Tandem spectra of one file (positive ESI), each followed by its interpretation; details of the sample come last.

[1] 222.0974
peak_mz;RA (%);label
204.996;5.2;
204.087;12.1;C8H14NO5+ HexNAc oxonium
199.991;76.5;
186.077;16.0;C8H12NO4+
181.980;56.3;
172.953;8.6;
168.066;19.5;C8H10NO3+
150.008;4.9;
144.066;37.9;C6H10NO3+
139.059;8.1;
138.056;100.0;C7H8NO2+
136.076;4.9;
129.103;6.7;
126.055;61.0;C6H8NO2+
105.111;5.8;
104.107;51.0;C5H14NO+
98.976;5.1;
98.060;9.1;C5H8NO+
96.044;9.1;C5H6NO+
86.097;7.2;C5H12N+
84.960;5.0;
84.081;10.0;C5H10N+
84.045;29.5;C4H6NO+
74.060;10.3;C3H8NO+
72.081;14.5;C4H10N+
70.065;7.5;C4H8N+
60.045;8.6;C2H6NO+
56.965;6.3;
Interpretation: [M+H]+ of C8H15NO6, probably N-acetylglucosamine, CC(=O)NC1C(O)OC(CO)C(O)C1O. Likely class: Organooxygen compounds. Eluted at 0.3 min.
Candidates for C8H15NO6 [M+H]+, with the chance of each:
N-acetylglucosamine, CC(=O)NC1C(O)OC(CO)C(O)C1O 81%
N-Acetyl-D-Mannosamine, CC(=O)NC(C=O)C(O)C(O)C(O)CO 7%
not listed 12%

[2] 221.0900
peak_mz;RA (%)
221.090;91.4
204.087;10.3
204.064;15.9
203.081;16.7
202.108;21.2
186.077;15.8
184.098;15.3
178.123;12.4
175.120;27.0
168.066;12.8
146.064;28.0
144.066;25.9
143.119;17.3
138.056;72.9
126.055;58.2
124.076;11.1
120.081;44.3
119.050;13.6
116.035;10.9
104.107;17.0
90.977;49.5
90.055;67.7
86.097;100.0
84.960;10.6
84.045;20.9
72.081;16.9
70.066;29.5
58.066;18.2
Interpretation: Losses from the precursor: NH3 to 204.064, H2O to 203.081. Small ions: 144.066 C6H10NO3+, 138.056 C7H8NO2+, 126.055 C6H8NO2+, 124.076 C7H10NO+, 120.081 C8H10N+, 116.035 C4H6NO3+, 90.055 C3H8NO2+, 86.097 C5H12N+, 84.045 C4H6NO+, 72.081 C4H10N+, 70.066 C4H8N+, 58.066 C3H8N+. Tentative formulas, best first: C9H14N2NaO3+ 0.13. Eluted at 0.8 min.

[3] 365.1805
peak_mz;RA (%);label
365.180;100.0;precursor
348.172;1.5;
347.170;14.0;C15H24N4NaO4+
335.171;6.0;C14H24N4NaO4+
251.151;4.6;C12H19N4O2+
236.138;5.0;C10H19N3NaO2+
223.156;4.2;C11H19N4O+
223.107;10.8;C9H16N2NaO3+
202.083;3.8;C7H12N3O4+
191.119;5.2;C11H15N2O+
157.061;1.3;C6H9N2O3+
155.043;1.5;C4H8N2NaO3+
147.113;1.1;C6H15N2O2+
137.069;5.4;C5H10N2NaO+
136.076;1.7;C8H10NO+
130.087;3.0;C6H12NO2+
129.103;3.9;C6H13N2O+
120.081;7.8;C8H10N+
116.071;6.4;C5H10NO2+
110.072;6.8;C5H8N3+
90.977;1.2;
87.055;1.1;C3H7N2O+
86.097;11.4;C5H12N+
84.081;3.7;C5H10N+
84.045;2.9;C4H6NO+
72.081;15.6;C4H10N+
70.066;9.9;C4H8N+
60.045;6.7;C2H6NO+
Interpretation: Ion formula probably C15H26N4NaO5+. Eluted at 1.0 min.

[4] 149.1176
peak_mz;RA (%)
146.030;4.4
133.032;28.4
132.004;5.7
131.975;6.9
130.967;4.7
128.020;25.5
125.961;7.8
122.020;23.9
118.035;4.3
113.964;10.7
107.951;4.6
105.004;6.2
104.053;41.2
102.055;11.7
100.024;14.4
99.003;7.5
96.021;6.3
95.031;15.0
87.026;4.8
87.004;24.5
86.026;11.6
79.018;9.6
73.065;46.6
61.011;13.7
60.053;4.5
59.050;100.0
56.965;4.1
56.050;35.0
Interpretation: Ion formula probably C7H17O3+. Some main peaks are unassigned, so the spectrum may be mixed. Eluted at 1.5 min.

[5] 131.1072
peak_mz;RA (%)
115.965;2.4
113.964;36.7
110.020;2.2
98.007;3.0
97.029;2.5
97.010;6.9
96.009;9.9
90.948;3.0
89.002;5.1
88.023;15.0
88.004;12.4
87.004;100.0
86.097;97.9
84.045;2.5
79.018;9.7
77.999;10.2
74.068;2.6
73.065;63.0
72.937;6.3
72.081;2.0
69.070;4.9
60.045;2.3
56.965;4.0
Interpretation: Small ions: 86.097 C5H12N+, 73.065 C4H9O+. Eluted at 1.6 min.

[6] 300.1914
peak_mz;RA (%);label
300.192;7.7;precursor
283.176;2.1;
203.140;4.4;C9H19N2O3+
201.124;2.2;
199.181;4.6;C11H23N2O+
185.165;2.3;
185.129;3.5;
170.101;2.5;
169.097;27.0;C8H13N2O2+
157.134;16.3;C8H17N2O+
147.113;3.6;
142.106;2.3;
141.103;27.9;C7H13N2O+
133.086;2.6;
132.103;4.6;C6H14NO2+
130.087;2.4;
129.103;3.8;
117.074;2.2;
116.071;38.6;C5H10NO2+
110.072;4.3;C5H8N3+
89.060;4.7;
86.097;49.5;C5H12N+
84.081;4.4;C5H10N+
84.045;2.5;
74.060;2.2;
72.081;13.4;C4H10N+
71.069;4.0;
70.066;100.0;C4H8N+
Interpretation: Tentatively Ala-Pro-Ile, CCC(C)C(NC(=O)C1CCCN1C(=O)C(C)N)C(=O)O or a related isomer (C14H25N3O4, [M+H]+). Likely class: Carboxylic acids and derivatives. Eluted at 1.6 min.
Candidates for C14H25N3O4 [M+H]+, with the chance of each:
Ala-Pro-Ile, CCC(C)C(NC(=O)C1CCCN1C(=O)C(C)N)C(=O)O 10%
Ala-Pro-Leu, CC(C)CC(NC(=O)C1CCCN1C(=O)C(C)N)C(=O)O 5%
not listed 85%

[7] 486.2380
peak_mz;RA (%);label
318.149;9.5;C13H24N3O4S+
300.138;18.0;C13H22N3O3S+
285.156;15.3;C12H21N4O4+
229.155;7.0;C11H21N2O3+
228.135;6.6;C10H18N3O3+
213.160;5.1;C11H21N2O2+
188.112;5.4;
187.108;88.8;C8H15N2O3+
186.088;48.1;C7H12N3O3+
185.165;8.1;C10H21N2O+
173.092;5.1;C7H13N2O3+
170.101;9.4;
169.097;98.8;C8H13N2O2+
169.061;15.7;C7H9N2O3+
141.103;39.6;C7H13N2O+
129.103;7.4;C6H13N2O+
129.066;6.0;C5H9N2O2+
110.071;7.9;C5H8N3+
104.053;10.0;C4H10NS+
102.092;63.6;C5H12NO+
102.055;5.0;C4H8NO2+
101.071;6.3;C4H9N2O+
86.097;62.1;C5H12N+
84.081;10.6;C5H10N+
84.045;6.4;C4H6NO+
75.056;12.2;C2H7N2O+
72.081;25.9;C4H10N+
70.065;100.0;C4H8N+
Interpretation: Likely formula C21H35N5O6S ([M+H]+, ion C21H36N5O6S+). Eluted at 1.6 min.
Candidates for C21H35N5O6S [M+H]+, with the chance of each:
CSCCC(NC(=O)C(C)NC(=O)C1CCCN1)C(=O)N1CCCC1C(=O)NC(C)C(=O)O (in silico) 8%
CSCCC(NC(=O)C(C)NC(=O)C1CCCN1)C(=O)NC(C)C(=O)N1CCCC1C(=O)O 8%
not listed 84%

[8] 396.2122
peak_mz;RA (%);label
283.129;11.7;C13H19N2O5+
237.124;3.0;
227.175;4.0;C12H23N2O2+
215.139;22.0;C10H19N2O3+
199.181;10.2;C11H23N2O+
188.148;5.8;
187.145;43.0;C9H19N2O2+
182.082;12.7;C9H12NO3+
175.119;3.8;
165.055;4.6;C9H9O3+
156.077;3.3;
142.123;12.5;C8H16NO+
141.103;3.0;
136.076;16.4;C8H10NO+
129.103;4.5;C6H13N2O+
120.081;9.8;C8H10N+
116.071;4.5;C5H10NO2+
110.072;8.3;C5H8N3+
101.071;5.5;C4H9N2O+
87.100;4.6;
86.097;100.0;C5H12N+
84.081;4.2;C5H10N+
84.045;3.7;
74.060;13.9;C3H8NO+
72.081;7.9;C4H10N+
70.065;20.3;C4H8N+
69.070;3.8;
56.050;3.3;
Interpretation: Likely formula C19H29N3O6 ([M+H]+, ion C19H30N3O6+). Likely class: Polypeptides. Eluted at 1.8 min.
Candidates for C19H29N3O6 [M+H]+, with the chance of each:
Thr-Leu-Tyr, CC(C)CC(NC(=O)C(N)C(C)O)C(=O)NC(Cc1ccc(O)cc1)C(=O)O 27%
Thr-Ile-Tyr, CCC(C)C(NC(=O)C(N)C(C)O)C(=O)NC(Cc1ccc(O)cc1)C(=O)O 11%
not listed 62%

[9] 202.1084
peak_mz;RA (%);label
202.109;35.0;precursor
184.098;23.7;C9H14NO3+
168.066;12.6;C8H10NO3+
167.071;16.6;C9H11O3+
162.007;26.7;
158.081;37.7;C7H12NO3+
156.102;22.8;C8H14NO2+
144.066;100.0;C6H10NO3+
143.998;15.3;
139.983;45.7;
139.076;15.4;C8H11O2+
138.092;14.7;C8H12NO+
138.056;65.0;C7H8NO2+
129.139;31.9;
126.055;78.3;C6H8NO2+
124.076;30.8;C7H10NO+
116.071;40.6;C5H10NO2+
114.092;13.2;C6H12NO+
112.112;27.8;C7H14N+
112.076;15.9;C6H10NO+
102.055;21.0;C4H8NO2+
98.060;29.0;C5H8NO+
96.081;18.4;C6H10N+
86.097;30.6;C5H12N+
84.960;40.4;
84.045;32.5;C4H6NO+
70.065;18.7;C4H8N+
60.045;27.2;C2H6NO+
Interpretation: Ion formula probably C9H16NO4+. Eluted at 1.9 min.

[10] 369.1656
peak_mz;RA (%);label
369.166;9.9;precursor
352.159;16.1;
351.155;72.1;C17H23N2O6+
309.145;32.5;C15H21N2O5+
308.137;15.8;C15H20N2O5+•
250.108;19.5;C13H16NO4+
249.124;25.7;C13H17N2O3+
208.097;62.3;C11H14NO3+
190.087;12.1;C11H12NO2+
187.145;42.8;C9H19N2O2+
176.071;16.2;C10H10NO2+
148.076;27.6;C9H10NO+
147.113;13.0;C6H15N2O2+
139.051;12.8;C6H7N2O2+
136.076;24.5;C8H10NO+
130.087;13.9;C6H12NO2+
129.103;21.6;C6H13N2O+
124.076;83.0;C7H10NO+
120.081;36.5;C8H10N+
116.071;15.0;C5H10NO2+
110.072;24.7;
101.071;15.0;C4H9N2O+
86.097;100.0;C5H12N+
84.081;24.0;C5H10N+
84.045;10.1;C4H6NO+
74.060;19.7;C3H8NO+
72.081;39.6;C4H10N+
70.065;49.5;C4H8N+
Interpretation: Ion formula probably C17H25N2O7+. Eluted at 2.0 min.

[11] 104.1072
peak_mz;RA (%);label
104.107;100.0;precursor
98.037;0.9;
90.020;0.8;
87.044;3.5;
86.060;3.5;
70.897;0.7;
64.016;1.1;
62.061;0.9;
61.011;0.9;
60.958;3.5;
60.081;15.6;C3H10N+
60.045;3.4;C2H6NO+
59.069;0.9;
58.066;30.1;C3H8N+
57.990;0.7;
56.050;1.3;C3H6N+
Interpretation: Tentatively Choline, C[N+](C)(C)CCO or a related isomer (C5H14NO, [M]+). Likely class: Organonitrogen compounds. Eluted at 2.2 min.
Candidates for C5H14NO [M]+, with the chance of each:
Choline, C[N+](C)(C)CCO 46%
not listed 54%

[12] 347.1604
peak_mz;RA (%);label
347.160;25.0;precursor
329.150;7.1;C18H21N2O4+
316.138;6.5;
315.134;28.5;C17H19N2O4+
301.119;6.4;C16H17N2O4+
287.103;10.5;C15H15N2O4+
274.127;5.8;
274.108;7.8;C15H16NO4+
273.124;33.2;C15H17N2O3+
255.113;10.3;C15H15N2O2+
249.110;5.6;
241.097;7.2;C14H13N2O2+
233.150;18.9;
217.137;6.4;
215.139;23.7;C10H19N2O3+
188.148;8.7;
187.145;45.3;
169.134;5.2;C9H17N2O+
143.118;8.6;C7H15N2O+
142.123;13.7;C8H16NO+
138.055;5.9;C7H8NO2+
132.102;8.7;C6H14NO2+
110.072;6.3;
87.100;8.4;
86.097;100.0;C5H12N+
74.060;19.7;C3H8NO+
72.081;11.1;C4H10N+
70.065;14.8;C4H8N+
Interpretation: Ion formula probably C18H23N2O5+. Eluted at 2.2 min.

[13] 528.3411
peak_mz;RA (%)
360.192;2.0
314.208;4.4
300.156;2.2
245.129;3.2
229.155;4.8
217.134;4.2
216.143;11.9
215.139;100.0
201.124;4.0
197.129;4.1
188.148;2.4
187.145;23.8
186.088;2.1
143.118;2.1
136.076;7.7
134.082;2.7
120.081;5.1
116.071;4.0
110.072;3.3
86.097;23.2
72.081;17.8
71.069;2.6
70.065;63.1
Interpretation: Small ions: 136.076 C8H10NO+, 120.081 C8H10N+, 86.097 C5H12N+, 72.081 C4H10N+, 70.065 C4H8N+. Eluted at 2.5 min.

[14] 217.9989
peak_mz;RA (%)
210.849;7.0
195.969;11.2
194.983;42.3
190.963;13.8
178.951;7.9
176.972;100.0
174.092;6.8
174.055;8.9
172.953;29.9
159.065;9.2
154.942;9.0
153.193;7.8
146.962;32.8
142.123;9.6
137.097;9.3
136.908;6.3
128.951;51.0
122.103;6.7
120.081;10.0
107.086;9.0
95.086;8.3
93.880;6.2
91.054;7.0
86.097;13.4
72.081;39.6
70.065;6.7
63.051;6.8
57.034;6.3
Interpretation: Likely inorganic or metal-containing ion. This scan alone may not settle the call. Eluted at 2.5 min.

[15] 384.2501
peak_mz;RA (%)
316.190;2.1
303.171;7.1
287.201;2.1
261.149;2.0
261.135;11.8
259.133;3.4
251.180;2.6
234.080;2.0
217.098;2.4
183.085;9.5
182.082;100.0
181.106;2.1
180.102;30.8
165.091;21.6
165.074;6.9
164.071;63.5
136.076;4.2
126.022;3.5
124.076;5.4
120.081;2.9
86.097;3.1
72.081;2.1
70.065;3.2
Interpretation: Small ions: 124.076 C7H10NO+. Tentative formulas, best first: C19H34N3O5+ 0.39. Eluted at 2.9 min.

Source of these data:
Species: Mus musculus
Acquired on: Q-Exactive
Study design: Apoe knockout mice were fed a high fat high cholesterol or regular chow diet and exposed to intermittent hypoxia and hypercapnia or room air for 10 weeks. Fecal metabolomes were profiled longitudinally by LC-MS/MS to see how diet and gas exposure change the gut metabolome.
Material: feces
Genotype: Apoe knockout
Project: ApoEKO IHC mousegut
